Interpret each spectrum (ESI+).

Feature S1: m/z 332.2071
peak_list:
- {m_z: 70.0653, I: 323, ann: "C4H8N+"}
- {m_z: 72.0809, I: 489, ann: "C4H10N+"}
- {m_z: 84.0445, I: 355, ann: "C4H6NO+"}
- {m_z: 84.0809, I: 411, ann: "C5H10N+"}
- {m_z: 86.0965, I: 999, ann: "C5H12N+"}
- {m_z: 129.1022, I: 174}
- {m_z: 148.0607, I: 178, ann: "C5H10NO4+"}
- {m_z: 157.1337, I: 338}
- {m_z: 185.1286, I: 160}
- {m_z: 314.0847, I: 611}
Interpretation: Likely formula C16H29NO6 ([M+H]+, ion C16H30NO6+). RT 41 s.
Ranked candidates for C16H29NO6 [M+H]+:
- 3-hydroxyundecanoyl glutamic acid, CCCCCCCCC(O)CC(=O)NC(CCC(=O)O)C(=O)O (in silico), p=16%
- other, p=84%

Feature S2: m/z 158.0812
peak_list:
- {m_z: 56.0498, I: 260, ann: "C3H6N+"}
- {m_z: 70.0652, I: 503, ann: "C4H8N+ (C3H4O3 lost)"}
- {m_z: 78.9971, I: 302}
- {m_z: 84.0808, I: 335, ann: "C5H10N+ (C2H2O3 lost)"}
- {m_z: 98.0601, I: 293, ann: "C5H8NO+ (C2H4O2 lost)"}
- {m_z: 106.9920, I: 560}
- {m_z: 112.0757, I: 856, ann: "C6H10NO+ (CH2O2 lost)"}
- {m_z: 112.1121, I: 999}
- {m_z: 125.0026, I: 353}
- {m_z: 158.0812, I: 455, ann: "C7H12NO3+ (precursor)"}
Interpretation: The ion is C7H12NO3+. RT 46 s.

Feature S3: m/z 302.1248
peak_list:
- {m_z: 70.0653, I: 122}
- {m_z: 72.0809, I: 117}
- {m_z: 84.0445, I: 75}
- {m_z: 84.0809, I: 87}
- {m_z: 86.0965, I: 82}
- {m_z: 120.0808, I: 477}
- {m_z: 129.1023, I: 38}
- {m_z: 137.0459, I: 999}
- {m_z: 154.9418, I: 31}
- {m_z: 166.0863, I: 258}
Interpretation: Candidate ion formulas, none certain: C14H16N5O3+ (score 0.53, explains 92%). Top candidate: [M+H]+ of C14H15N5O3. Assuming C14H16N5O3+: peaks explained: 166.0863 C9H12NO2+, 137.0459 C5H5N4O+, 120.0808 C8H10N+, 84.0809 C5H10N+, 84.0445 C4H6NO+, 72.0809 C4H10N+, 70.0653 C4H8N+. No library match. RT 38 s.

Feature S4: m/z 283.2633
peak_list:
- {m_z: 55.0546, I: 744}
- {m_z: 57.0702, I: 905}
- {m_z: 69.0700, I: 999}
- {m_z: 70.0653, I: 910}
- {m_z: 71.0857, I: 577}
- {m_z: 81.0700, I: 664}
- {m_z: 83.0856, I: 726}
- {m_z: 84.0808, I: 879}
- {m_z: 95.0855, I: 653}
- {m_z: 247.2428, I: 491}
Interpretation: Mass differences fit 2 H2O to 247.2428. Fragments with one fitting formula: 95.0855 C7H11+, 83.0856 C6H11+, 81.0700 C6H9+, 71.0857 C5H11+, 70.0653 C4H8N+, 69.0700 C5H9+, 57.0702 C4H9+, 55.0546 C4H7+. Commonly read as 70.0653 (proline immonium), though other structures fit. No confident formula. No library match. RT 45 s.

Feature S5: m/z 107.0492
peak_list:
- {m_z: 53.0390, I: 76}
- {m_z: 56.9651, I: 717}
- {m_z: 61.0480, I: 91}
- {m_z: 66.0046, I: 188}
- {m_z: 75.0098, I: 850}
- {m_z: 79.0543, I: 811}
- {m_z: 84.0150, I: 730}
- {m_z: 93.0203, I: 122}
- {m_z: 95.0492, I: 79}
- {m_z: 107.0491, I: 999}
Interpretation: The ion is C7H7O+. Some main peaks are unassigned, so the spectrum may be mixed. RT 47 s.

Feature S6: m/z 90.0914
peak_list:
- {m_z: 56.9651, I: 150}
- {m_z: 70.0652, I: 82}
- {m_z: 72.0808, I: 999, ann: "C4H10N+ (H2O lost)"}
- {m_z: 79.0179, I: 22}
- {m_z: 90.0914, I: 478, ann: "C4H12NO+ (precursor)"}
Interpretation: [M+H]+ of C4H11NO; a weak lead is Dimethylethanolamine, CN(C)CCO or something close to it. Class: Organonitrogen compounds. RT 43 s.
Ranked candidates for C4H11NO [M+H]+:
- Dimethylethanolamine, CN(C)CCO, p=49%
- other, p=51%

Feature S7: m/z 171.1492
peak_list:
- {m_z: 55.0546, I: 493, ann: "C4H7+"}
- {m_z: 70.0653, I: 288, ann: "C4H8N+"}
- {m_z: 72.0445, I: 993, ann: "C3H6NO+ (C6H13N lost)"}
- {m_z: 72.0809, I: 713, ann: "C4H10N+ (C5H9NO lost)"}
- {m_z: 83.0856, I: 314, ann: "C6H11+ (C3H8N2O lost)"}
- {m_z: 84.0445, I: 220, ann: "C4H6NO+ (C5H13N lost)"}
- {m_z: 84.0808, I: 239, ann: "C5H10N+ (C4H9NO lost)"}
- {m_z: 86.0965, I: 614, ann: "C5H12N+ (C4H7NO lost)"}
- {m_z: 89.0710, I: 887, ann: "C3H9N2O+ (C6H10 lost)"}
- {m_z: 171.1492, I: 999, ann: "C9H19N2O+ (precursor)"}
Interpretation: Likely formula C9H18N2O ([M+H]+, ion C9H19N2O+). RT 39 s.
Ranked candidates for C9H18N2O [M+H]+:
- 3-Cyclohexyl-1,1-dimethylurea, CN(C)C(=O)NC1CCCCC1, p=15%
- [(E)-hex-2-enyl] N,N-dimethylcarbamimidate, CCCC=CCOC(=N)N(C)C, p=4%
- other, p=81%

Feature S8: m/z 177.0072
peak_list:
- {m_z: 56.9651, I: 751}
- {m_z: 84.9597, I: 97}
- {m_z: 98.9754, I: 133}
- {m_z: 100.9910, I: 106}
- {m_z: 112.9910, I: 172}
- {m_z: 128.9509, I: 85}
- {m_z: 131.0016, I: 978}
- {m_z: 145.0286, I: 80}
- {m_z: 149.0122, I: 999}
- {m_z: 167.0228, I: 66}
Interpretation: Probably not a sample metabolite as such: calcium adduct ion, CaC4H9O5+. RT 44 s.

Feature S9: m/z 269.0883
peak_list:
- {m_z: 56.9651, I: 26}
- {m_z: 70.0652, I: 28}
- {m_z: 84.0809, I: 52, ann: "C5H10N+"}
- {m_z: 110.0713, I: 132, ann: "C5H8N3+"}
- {m_z: 131.0016, I: 77}
- {m_z: 136.0758, I: 38}
- {m_z: 137.0459, I: 999, ann: "C5H5N4O+"}
- {m_z: 149.0123, I: 52}
- {m_z: 156.0767, I: 34}
- {m_z: 177.0071, I: 114}
Interpretation: [M+H]+ of C10H12N4O5; best candidate, uncertain: Inosine, O=c1nc[nH]c2c1ncn2C1OC(CO)C(O)C1O. Class: Purine nucleosides. RT 40 s.
Ranked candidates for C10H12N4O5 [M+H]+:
- Inosine, O=c1nc[nH]c2c1ncn2C1OC(CO)C(O)C1O, p=63%
- Allopurinol riboside, OCC1OC(n2ncc3c(O)ncnc32)C(O)C1O, p=21%
- other, p=16%

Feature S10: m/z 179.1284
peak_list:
- {m_z: 70.0653, I: 999, ann: "C4H8N+"}
- {m_z: 76.0216, I: 193}
- {m_z: 84.0444, I: 106}
- {m_z: 84.0808, I: 661, ann: "C5H10N+ (C4H5N3 lost)"}
- {m_z: 86.0965, I: 751, ann: "C5H12N+ (C4H3N3 lost)"}
- {m_z: 129.1023, I: 157}
- {m_z: 130.0865, I: 186}
- {m_z: 133.0346, I: 104}
- {m_z: 147.1129, I: 162}
- {m_z: 161.0297, I: 103}
Interpretation: Best ion formula, uncertain: C9H15N4+. This spectrum alone may not be enough to confirm it. RT 38 s.

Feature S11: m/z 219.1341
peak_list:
- {m_z: 60.0447, I: 999, ann: "C2H6NO+"}
- {m_z: 72.0808, I: 120, ann: "C4H10N+"}
- {m_z: 74.0601, I: 108, ann: "C3H8NO+"}
- {m_z: 86.0964, I: 705, ann: "C5H12N+"}
- {m_z: 116.0528, I: 51}
- {m_z: 120.0807, I: 60, ann: "C8H10N+ (CH9NO4 lost)"}
- {m_z: 132.1019, I: 620, ann: "C6H14NO2+ (C3H5NO2 lost)"}
- {m_z: 173.1285, I: 360, ann: "C8H17N2O2+ (CH2O2 lost)"}
- {m_z: 201.1235, I: 85, ann: "C9H17N2O3+ (H2O lost)"}
- {m_z: 219.1337, I: 224, ann: "C9H19N2O4+ (precursor)"}
Interpretation: Likely formula C9H18N2O4 ([M+H]+, ion C9H19N2O4+). Class: Carboxylic acids and derivatives. RT 47 s.
Ranked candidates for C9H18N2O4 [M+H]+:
- Serylleucine, CC(C)CC(NC(=O)C(N)CO)C(=O)O, p=30%
- Ser-Ile, CCC(C)C(NC(=O)C(N)CO)C(=O)O, p=13%
- other, p=57%

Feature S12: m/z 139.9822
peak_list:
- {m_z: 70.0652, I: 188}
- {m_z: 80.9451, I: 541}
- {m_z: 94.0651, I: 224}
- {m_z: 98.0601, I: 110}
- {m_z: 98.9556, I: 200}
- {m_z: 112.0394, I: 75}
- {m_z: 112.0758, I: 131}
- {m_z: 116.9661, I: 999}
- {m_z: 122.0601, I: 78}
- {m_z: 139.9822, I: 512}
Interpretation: Reads as inorganic or metal-containing ion. RT 44 s.

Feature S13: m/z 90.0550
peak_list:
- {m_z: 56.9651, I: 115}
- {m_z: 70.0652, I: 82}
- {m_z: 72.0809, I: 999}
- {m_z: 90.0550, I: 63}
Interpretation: The ion is C3H8NO2+. Possibly formed in the source. Some main peaks are unassigned, so the spectrum may be mixed. RT 41 s.

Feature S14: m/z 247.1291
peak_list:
- {m_z: 70.0653, I: 155, ann: "C4H8N+"}
- {m_z: 72.0809, I: 999, ann: "C4H10N+"}
- {m_z: 84.0445, I: 570, ann: "C4H6NO+"}
- {m_z: 84.0809, I: 97, ann: "C5H10N+"}
- {m_z: 86.0965, I: 259, ann: "C5H12N+"}
- {m_z: 118.0863, I: 464, ann: "C5H12NO2+"}
- {m_z: 130.0501, I: 107, ann: "C5H8NO3+"}
- {m_z: 184.0969, I: 158, ann: "C9H14NO3+ (CH5NO2 lost)"}
- {m_z: 230.1022, I: 96, ann: "C10H16NO5+ (NH3 lost)"}
- {m_z: 247.1293, I: 247, ann: "C10H19N2O5+ (precursor)"}
Interpretation: [M+H]+ of C10H18N2O5; best candidate, uncertain: gamma-glutamylvaline, CC(C)C(NC(=O)CCC(N)C(=O)O)C(=O)O. Class: Carboxylic acids and derivatives. RT 38 s.
Ranked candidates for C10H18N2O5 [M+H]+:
- gamma-glutamylvaline, CC(C)C(NC(=O)CCC(N)C(=O)O)C(=O)O, p=68%
- 2-amino-5-[[(1S)-1-carboxybutyl]amino]-5-oxopentanoic acid, CCCC(NC(=O)CCC(N)C(=O)O)C(=O)O, p=4%
- other, p=28%

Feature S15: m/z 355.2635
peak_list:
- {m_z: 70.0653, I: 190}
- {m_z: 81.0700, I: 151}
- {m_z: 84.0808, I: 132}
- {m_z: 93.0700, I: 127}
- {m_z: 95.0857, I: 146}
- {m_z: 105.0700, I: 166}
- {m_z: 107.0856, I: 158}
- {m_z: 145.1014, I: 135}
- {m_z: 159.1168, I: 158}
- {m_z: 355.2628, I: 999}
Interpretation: Fragments with one fitting formula: 159.1168 C12H15+, 145.1014 C11H13+, 107.0856 C8H11+, 105.0700 C8H9+, 95.0857 C7H11+, 93.0700 C7H9+, 84.0808 C5H10N+, 81.0700 C6H9+, 70.0653 C4H8N+. Commonly read as 84.0808 (lysine or pipecolate immonium), 70.0653 (proline immonium), though other structures fit. No confident formula. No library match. RT 36 s.

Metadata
Organism: Mus musculus
Acquired on: Q Exactive
Preparation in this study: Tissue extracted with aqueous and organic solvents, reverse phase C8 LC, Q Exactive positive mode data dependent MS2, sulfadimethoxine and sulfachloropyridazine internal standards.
Sample metadata: treatment: uninfected control; method: C8 reverse phase, positive mode, Q Exactive ddMS2; health: healthy; time: 89 days post infection; distance from anus: 10 cm; setting: ileum; material: small intestine tissue
Project: Mice GIMap Small-Intestine Positive
